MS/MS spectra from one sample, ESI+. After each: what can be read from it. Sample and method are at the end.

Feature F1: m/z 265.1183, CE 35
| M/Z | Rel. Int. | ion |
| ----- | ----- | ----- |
| 150.099 | 100 |  |
| 149.096 | 62 | C10H13O+ |
| 136.076 | 5 | C8H10NO+ |
| 130.050 | 37 | C5H8NO3+ |
| 129.110 | 22 |  |
| 129.066 | 5 | C5H9N2O2+ |
| 128.107 | 28 | C7H14NO+ |
| 122.068 | 22 |  |
| 121.065 | 25 | C8H9O+ |
| 110.068 | 5 |  |
| 109.065 | 8 | C7H9O+ |
| 91.054 | 22 | C7H7+ |
| 89.079 | 18 |  |
| 88.075 | 66 | C4H10NO+ |
| 84.044 | 25 | C4H6NO+ |
| 83.060 | 4 | C4H7N2+ |
| 70.065 | 9 | C4H8N+ |
| 59.060 | 12 | C2H7N2+ |
ID: The ion is C13H17N2O4+. Class: Carboxylic acids and derivatives. Estimated probability 1.00. The spectrum may be mixed. RT = 6.2 min

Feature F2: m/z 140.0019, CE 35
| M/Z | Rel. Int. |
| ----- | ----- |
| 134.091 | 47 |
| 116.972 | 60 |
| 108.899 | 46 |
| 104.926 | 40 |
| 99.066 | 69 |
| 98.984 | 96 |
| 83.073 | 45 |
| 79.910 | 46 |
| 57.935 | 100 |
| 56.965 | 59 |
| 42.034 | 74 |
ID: Likely inorganic or metal-containing ion. A better scan would help confirm this. Estimated probability 0.78. RT = 6.2 min

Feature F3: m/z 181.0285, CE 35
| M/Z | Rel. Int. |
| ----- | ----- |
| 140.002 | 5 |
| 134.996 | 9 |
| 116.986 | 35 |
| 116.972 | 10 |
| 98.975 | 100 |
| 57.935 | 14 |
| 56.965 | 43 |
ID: Likely inorganic or metal-containing ion. Estimated probability 0.80. RT = 6.2 min

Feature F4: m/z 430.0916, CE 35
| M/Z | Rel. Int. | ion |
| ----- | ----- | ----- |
| 254.059 | 91 | C10H12N3O3S+ (piece *N(c1cc(C)on1)S(=O)(=O)c1ccc(N)cc1) |
| 188.082 | 7 | C10H10N3O+ |
| 174.022 | 9 | C6H8NO3S+ |
| 160.087 | 7 | C9H10N3+ |
| 156.011 | 100 | C6H6NO2S+ (piece *S(=O)(=O)c1ccc(N)cc1) |
| 147.079 | 5 | C10H11O+ |
| 141.066 | 7 | C6H9N2O2+ |
| 141.018 | 6 | C6H5O4+ |
| 140.016 | 5 | C6H6NOS+ |
| 111.055 | 10 | C5H7N2O+ |
| 108.044 | 32 | C6H6NO+ |
| 99.055 | 54 | C4H7N2O+ |
| 93.057 | 9 |  |
| 92.049 | 30 | C6H6N+ (piece *c1ccc(N)cc1) |
ID: [M+H]+ of C16H19N3O9S, probably Cc1cc(N(C2OC(C(=O)O)C(O)C(O)C2O)S(=O)(=O)c2ccc(N)cc2)no1. Class: Organooxygen compounds. Estimated probability 0.72. RT = 6.2 min.
Chance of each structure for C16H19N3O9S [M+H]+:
Cc1cc(N(C2OC(C(=O)O)C(O)C(O)C2O)S(=O)(=O)c2ccc(N)cc2)no1 0.72
Cc1cc(N(C(=O)C2OC(O)C(O)C(O)C2O)S(=O)(=O)c2ccc(N)cc2)no1 0.04
something else 0.24

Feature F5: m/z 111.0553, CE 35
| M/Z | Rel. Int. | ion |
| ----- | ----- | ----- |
| 111.055 | 52 | C5H7N2O+ precursor |
| 96.068 | 5 |  |
| 83.060 | 54 | C4H7N2+ (CO lost) |
| 82.052 | 100 |  |
| 81.044 | 17 | C4H5N2+ (CH2O lost) |
| 70.065 | 10 |  |
| 68.049 | 10 | C4H6N+ (HNCO lost) |
| 56.049 | 8 | C3H6N+ (C2HNO lost) |
| 43.018 | 5 | C2H3O+ (C3H4N2 lost) |
| 42.034 | 12 | C2H4N+ (C3H3NO lost) |
ID: [M+H]+ of C5H6N2O; best candidate, uncertain: Imidazole-4-acetaldehyde, O=CCc1c[nH]cn1. Class: Azoles. Estimated probability 0.60. RT = 6.2 min.
Chance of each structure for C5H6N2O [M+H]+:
Imidazole-4-acetaldehyde, O=CCc1c[nH]cn1 0.60
something else 0.40

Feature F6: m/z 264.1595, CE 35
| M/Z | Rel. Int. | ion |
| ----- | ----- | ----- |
| 150.099 | 100 |  |
| 149.096 | 56 | C10H13O+ |
| 136.075 | 10 | C8H10NO+ |
| 130.049 | 100 | C5H8NO3+ |
| 129.110 | 18 |  |
| 129.065 | 9 |  |
| 128.106 | 23 | C7H14NO+ |
| 124.087 | 7 |  |
| 122.068 | 21 |  |
| 121.064 | 20 | C8H9O+ |
| 109.064 | 7 | C7H9O+ |
| 91.054 | 47 | C7H7+ |
| 89.079 | 19 |  |
| 88.075 | 65 | C4H10NO+ |
| 84.044 | 62 | C4H6NO+ |
| 83.060 | 12 |  |
| 70.065 | 8 | C4H8N+ |
| 59.060 | 13 |  |
ID: The ion is C15H22NO3+. Estimated probability 0.99. RT = 6.2 min

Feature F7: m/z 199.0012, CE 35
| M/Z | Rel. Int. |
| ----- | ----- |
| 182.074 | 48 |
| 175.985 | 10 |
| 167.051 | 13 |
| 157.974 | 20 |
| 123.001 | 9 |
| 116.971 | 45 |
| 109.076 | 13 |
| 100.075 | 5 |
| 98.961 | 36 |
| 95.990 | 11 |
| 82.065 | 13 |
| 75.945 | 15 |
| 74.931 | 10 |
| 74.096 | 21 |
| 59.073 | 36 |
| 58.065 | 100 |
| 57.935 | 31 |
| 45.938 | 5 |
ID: Likely inorganic or metal-containing ion. A better scan would help confirm this. Estimated probability 0.78. RT = 6.2 min

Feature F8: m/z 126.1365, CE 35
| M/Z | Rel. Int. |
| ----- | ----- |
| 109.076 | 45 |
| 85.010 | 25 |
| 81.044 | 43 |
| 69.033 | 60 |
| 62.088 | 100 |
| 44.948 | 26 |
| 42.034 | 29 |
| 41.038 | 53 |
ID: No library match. No confident formula. RT = 6.3 min

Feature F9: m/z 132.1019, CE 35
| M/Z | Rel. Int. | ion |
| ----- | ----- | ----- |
| 132.101 | 9 | C6H14NO2+ precursor |
| 86.096 | 100 | C5H12N+ (CH2O2 lost) |
| 58.065 | 17 | C3H8N+ (C3H6O2 lost) |
ID: C6H14NO2+; most likely C6H13NO2 as [M+H]+. No structure assigned. Class: Carboxylic acids and derivatives. Estimated probability 0.77. RT = 6.3 min.
Chance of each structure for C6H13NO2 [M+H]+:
Isoleucine, CCC(C)C(N)C(=O)O 0.10
something else 0.90

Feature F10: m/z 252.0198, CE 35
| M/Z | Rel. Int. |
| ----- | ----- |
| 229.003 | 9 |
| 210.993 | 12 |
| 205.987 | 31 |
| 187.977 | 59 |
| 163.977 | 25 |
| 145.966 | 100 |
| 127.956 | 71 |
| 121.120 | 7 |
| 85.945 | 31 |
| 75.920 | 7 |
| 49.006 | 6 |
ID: Likely inorganic or metal-containing ion. Estimated probability 0.80. RT = 6.3 min

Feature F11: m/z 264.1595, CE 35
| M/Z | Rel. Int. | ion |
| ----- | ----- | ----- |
| 165.113 | 6 |  |
| 150.099 | 100 |  |
| 149.096 | 54 | C10H13O+ |
| 148.087 | 6 |  |
| 130.050 | 16 | C5H8NO3+ |
| 129.110 | 18 |  |
| 128.107 | 23 | C7H14NO+ |
| 124.087 | 5 |  |
| 122.068 | 21 |  |
| 121.065 | 24 | C8H9O+ |
| 109.064 | 5 | C7H9O+ |
| 91.054 | 11 | C7H7+ |
| 89.079 | 23 |  |
| 88.075 | 61 | C4H10NO+ |
| 84.044 | 13 | C4H6NO+ |
| 83.060 | 7 |  |
| 70.065 | 7 | C4H8N+ |
| 59.060 | 25 |  |
ID: C15H22NO3+; most likely C15H21NO3 as [M+H]+. No structure assigned. Estimated probability 0.94. RT = 6.3 min.
Chance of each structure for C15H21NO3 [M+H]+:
1-(4-methoxyphenyl)-2-methyl-2-morpholin-4-ylpropan-1-one, COc1ccc(C(=O)C(C)(C)N2CCOCC2)cc1 0.27
1-(3-methoxyphenyl)-2-methyl-2-morpholin-4-ylpropan-1-one, COc1cccc(C(=O)C(C)(C)N2CCOCC2)c1 0.05
2-(4-methoxyphenyl)-2-methyl-1-morpholin-4-ylpropan-1-one, COc1ccc(C(C)(C)C(=O)N2CCOCC2)cc1 0.04
something else 0.64

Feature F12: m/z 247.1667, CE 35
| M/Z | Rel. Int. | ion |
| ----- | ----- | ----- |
| 124.087 | 100 | C6H10N3+ |
ID: Tentative composition C12H19N6+. Estimated probability 0.74. RT = 6.3 min

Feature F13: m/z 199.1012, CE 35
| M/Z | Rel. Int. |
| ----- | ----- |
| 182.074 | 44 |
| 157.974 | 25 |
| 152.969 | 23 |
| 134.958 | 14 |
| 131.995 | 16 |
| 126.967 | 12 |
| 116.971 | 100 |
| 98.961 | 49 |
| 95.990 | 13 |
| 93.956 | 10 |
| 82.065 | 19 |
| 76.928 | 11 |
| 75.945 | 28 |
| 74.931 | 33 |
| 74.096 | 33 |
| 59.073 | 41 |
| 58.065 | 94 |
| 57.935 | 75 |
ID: The ion is C8H15N4S+. Another ion of the same compound would help confirm this. Much of the strong signal is not assigned to this ion. The spectrum may be mixed. RT = 6.3 min

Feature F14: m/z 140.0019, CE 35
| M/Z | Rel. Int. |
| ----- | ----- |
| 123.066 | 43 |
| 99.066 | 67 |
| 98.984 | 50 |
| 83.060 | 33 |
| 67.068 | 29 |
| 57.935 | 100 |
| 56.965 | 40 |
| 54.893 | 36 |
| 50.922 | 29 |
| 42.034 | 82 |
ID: Likely inorganic or metal-containing ion. A better scan would help confirm this. Estimated probability 0.78. RT = 6.3 min

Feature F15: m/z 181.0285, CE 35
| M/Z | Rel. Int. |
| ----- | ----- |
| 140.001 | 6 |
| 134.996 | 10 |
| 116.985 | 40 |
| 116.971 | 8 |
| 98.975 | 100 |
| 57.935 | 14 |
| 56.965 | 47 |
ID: Likely inorganic or metal-containing ion. Estimated probability 0.80. RT = 6.3 min

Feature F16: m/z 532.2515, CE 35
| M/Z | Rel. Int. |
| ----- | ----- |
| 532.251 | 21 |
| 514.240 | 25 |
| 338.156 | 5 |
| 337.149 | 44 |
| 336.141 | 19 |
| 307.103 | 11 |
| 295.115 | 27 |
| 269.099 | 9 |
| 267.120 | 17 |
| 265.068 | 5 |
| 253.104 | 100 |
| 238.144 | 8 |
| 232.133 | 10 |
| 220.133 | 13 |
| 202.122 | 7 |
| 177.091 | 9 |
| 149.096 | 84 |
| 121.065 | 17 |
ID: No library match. Formula candidates: C26H39NNaO9+, score 0.85. If right, neutral C26H39NO9, [M+Na]+. Assuming C26H39NNaO9+: fragment formulas: 514.240 C26H37NNaO8+, 338.156 C15H25NNaO6+, 336.141 C15H23NNaO6+, 295.115 C13H20NaO6+, 269.099 C11H18NaO6+, 267.120 C12H20NaO5+, 265.068 C11H14NaO6+, 253.104 C11H18NaO5+, 238.144 C13H20NO3+, 232.133 C14H18NO2+, 220.133 C13H18NO2+, 202.122 C13H16NO+, 177.091 C11H13O2+, 149.096 C10H13O+, 121.065 C8H9O+. RT = 6.3 min

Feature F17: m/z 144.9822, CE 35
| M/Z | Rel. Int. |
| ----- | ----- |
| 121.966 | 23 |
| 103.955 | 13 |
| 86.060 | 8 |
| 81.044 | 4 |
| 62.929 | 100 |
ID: Likely inorganic or metal-containing ion. Estimated probability 0.80. RT = 6.3 min

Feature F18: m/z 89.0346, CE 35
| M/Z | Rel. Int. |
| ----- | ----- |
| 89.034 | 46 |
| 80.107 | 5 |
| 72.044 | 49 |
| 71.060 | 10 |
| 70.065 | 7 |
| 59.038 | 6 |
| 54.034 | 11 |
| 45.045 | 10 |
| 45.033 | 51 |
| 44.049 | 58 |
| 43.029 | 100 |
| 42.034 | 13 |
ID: Tentative composition C2H5N2O2+. The call may need more than this one scan. The spectrum may be mixed. RT = 6.3 min

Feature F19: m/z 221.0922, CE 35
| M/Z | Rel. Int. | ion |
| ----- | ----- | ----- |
| 179.976 | 10 |  |
| 140.001 | 11 |  |
| 120.080 | 13 | C8H10N+ |
| 116.985 | 35 |  |
| 103.039 | 49 | C4H7O3+ |
| 99.978 | 23 |  |
| 98.975 | 100 |  |
| 89.059 | 25 |  |
| 87.044 | 9 | C4H7O2+ |
| 73.028 | 42 | C3H5O2+ |
| 70.907 | 9 |  |
| 59.070 | 8 |  |
| 59.049 | 35 | C3H7O+ |
| 57.069 | 10 | C4H9+ |
| 56.965 | 19 |  |
| 55.051 | 14 |  |
| 45.033 | 85 | C2H5O+ |
ID: C11H13N2O3+; most likely C11H12N2O3 as [M+H]+. No structure assigned. A better scan would help confirm this. Estimated probability 0.91. RT = 6.3 min.
Chance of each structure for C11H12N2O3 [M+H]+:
Oxindolylalanine, NC(CC1C(=O)Nc2ccccc21)C(=O)O 0.43
O=C(O)C1CC2c3ccccc3NOC2N1 0.07
O=C(O)C1CC2(O)c3ccccc3NC2N1 0.03
something else 0.47

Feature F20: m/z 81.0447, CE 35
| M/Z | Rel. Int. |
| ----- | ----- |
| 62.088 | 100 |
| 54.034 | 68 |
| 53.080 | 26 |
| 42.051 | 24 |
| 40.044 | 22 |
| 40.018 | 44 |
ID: Tentative composition C4H5N2+. Much of the strong signal is not assigned to this ion. RT = 6.3 min

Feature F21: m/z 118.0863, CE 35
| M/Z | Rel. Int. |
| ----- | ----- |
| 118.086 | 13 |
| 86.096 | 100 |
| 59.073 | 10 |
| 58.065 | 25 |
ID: The ion is C5H12NO2+. The spectrum may be mixed. RT = 6.3 min

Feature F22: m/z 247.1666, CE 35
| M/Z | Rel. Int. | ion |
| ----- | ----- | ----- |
| 124.086 | 100 | C6H10N3+ |
ID: Tentative composition C12H19N6+. Estimated probability 0.74. RT = 6.4 min

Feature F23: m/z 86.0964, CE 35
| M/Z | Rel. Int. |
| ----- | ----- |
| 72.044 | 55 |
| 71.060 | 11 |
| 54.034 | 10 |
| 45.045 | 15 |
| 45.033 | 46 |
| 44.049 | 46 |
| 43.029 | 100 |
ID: The ion is C5H12N+. A better scan would help confirm this. Much of the strong signal is not assigned to this ion. RT = 6.4 min

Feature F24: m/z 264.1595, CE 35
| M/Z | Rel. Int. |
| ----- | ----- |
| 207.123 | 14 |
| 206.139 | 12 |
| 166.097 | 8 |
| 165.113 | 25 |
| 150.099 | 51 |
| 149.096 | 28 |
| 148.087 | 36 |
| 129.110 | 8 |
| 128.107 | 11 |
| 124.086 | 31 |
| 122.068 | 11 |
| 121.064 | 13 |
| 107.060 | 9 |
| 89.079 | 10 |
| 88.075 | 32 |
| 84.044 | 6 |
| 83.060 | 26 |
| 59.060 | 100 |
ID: Tentative composition C15H22NO3+. Much of the strong signal is not assigned to this ion. RT = 6.4 min

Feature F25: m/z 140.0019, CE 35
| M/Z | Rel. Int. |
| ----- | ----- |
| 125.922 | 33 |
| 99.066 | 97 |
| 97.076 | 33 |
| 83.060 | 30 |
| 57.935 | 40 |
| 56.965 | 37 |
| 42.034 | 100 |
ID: Likely inorganic or metal-containing ion. A better scan would help confirm this. Estimated probability 0.78. RT = 6.4 min

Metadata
Organism: Homo sapiens
MS platform: Thermo Orbitrap Fusion Lumos Tribrid
Material: bone marrow serum
Clinical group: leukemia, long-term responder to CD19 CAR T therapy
Method: HILIC positive
Time: day 28 after CAR T infusion
Treatment: CD19 CAR T cell therapy
Run details: outcome: Long-term responders
Title: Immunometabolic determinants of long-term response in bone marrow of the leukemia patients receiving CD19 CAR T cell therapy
